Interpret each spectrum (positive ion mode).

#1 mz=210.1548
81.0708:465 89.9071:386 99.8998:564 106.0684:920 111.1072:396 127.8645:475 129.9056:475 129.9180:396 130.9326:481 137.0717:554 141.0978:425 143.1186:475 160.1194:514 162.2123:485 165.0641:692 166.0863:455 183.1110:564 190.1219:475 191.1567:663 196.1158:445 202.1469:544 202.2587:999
Likely multiply charged ion. This ion alone may not settle the call. Eluted at 24.5 min. Energy setting: 15.

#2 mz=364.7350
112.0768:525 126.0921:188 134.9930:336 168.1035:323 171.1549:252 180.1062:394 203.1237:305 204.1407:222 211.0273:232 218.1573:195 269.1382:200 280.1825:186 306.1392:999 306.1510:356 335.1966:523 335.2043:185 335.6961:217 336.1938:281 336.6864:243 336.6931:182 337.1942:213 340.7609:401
By mass alone: 112.0768 C6H10NO+. Formula: undetermined. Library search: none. The spectrum may be mixed. Eluted at 24.5 min. Energy setting: 15.

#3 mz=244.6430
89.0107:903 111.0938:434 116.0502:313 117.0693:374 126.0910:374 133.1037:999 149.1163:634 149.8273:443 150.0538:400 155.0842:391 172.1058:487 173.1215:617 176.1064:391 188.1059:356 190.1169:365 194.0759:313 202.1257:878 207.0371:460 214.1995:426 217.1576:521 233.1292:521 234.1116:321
Formula: undetermined. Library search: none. The spectrum may be mixed. Eluted at 24.5 min. Energy setting: 15.

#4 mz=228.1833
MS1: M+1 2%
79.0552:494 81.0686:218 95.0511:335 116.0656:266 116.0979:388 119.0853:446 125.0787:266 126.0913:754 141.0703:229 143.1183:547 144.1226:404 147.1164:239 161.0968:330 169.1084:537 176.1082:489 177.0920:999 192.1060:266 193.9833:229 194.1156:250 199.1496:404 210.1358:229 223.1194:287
Likely multiply charged ion. This ion alone may not settle the call. Eluted at 24.5 min. Energy setting: 15.

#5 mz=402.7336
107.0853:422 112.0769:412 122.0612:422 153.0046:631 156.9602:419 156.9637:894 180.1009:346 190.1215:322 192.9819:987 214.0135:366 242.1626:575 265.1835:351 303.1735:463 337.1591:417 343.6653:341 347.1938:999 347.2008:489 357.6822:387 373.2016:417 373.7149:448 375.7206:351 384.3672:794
Likely multiply charged ion. This ion alone may not settle the call. The spectrum may be mixed. Eluted at 24.6 min. Energy setting: 15.

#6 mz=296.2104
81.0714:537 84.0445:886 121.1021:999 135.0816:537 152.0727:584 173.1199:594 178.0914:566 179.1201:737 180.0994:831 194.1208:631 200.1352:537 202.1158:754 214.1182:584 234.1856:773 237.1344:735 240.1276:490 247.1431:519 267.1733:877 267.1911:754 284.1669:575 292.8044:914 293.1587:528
Likely multiply charged ion. This ion alone may not settle the call. The spectrum may be mixed. Eluted at 24.6 min. Energy setting: 15.

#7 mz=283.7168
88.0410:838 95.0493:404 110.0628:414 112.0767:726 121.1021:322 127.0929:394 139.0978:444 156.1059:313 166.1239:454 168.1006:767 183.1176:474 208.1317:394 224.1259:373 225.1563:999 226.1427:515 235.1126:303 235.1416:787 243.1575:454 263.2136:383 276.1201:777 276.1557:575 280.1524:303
Formula: undetermined. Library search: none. The spectrum may be mixed. Eluted at 24.6 min. Energy setting: 15.

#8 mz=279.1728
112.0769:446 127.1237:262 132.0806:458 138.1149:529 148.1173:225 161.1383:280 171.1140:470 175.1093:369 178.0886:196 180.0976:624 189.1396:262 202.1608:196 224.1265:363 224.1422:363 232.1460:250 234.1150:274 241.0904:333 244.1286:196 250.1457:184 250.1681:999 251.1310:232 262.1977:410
Likely multiply charged ion. This ion alone may not settle the call. The spectrum may be mixed. Eluted at 24.6 min. Energy setting: 15.

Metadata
Mass spectrometer: Waters SYNAPT G2-S
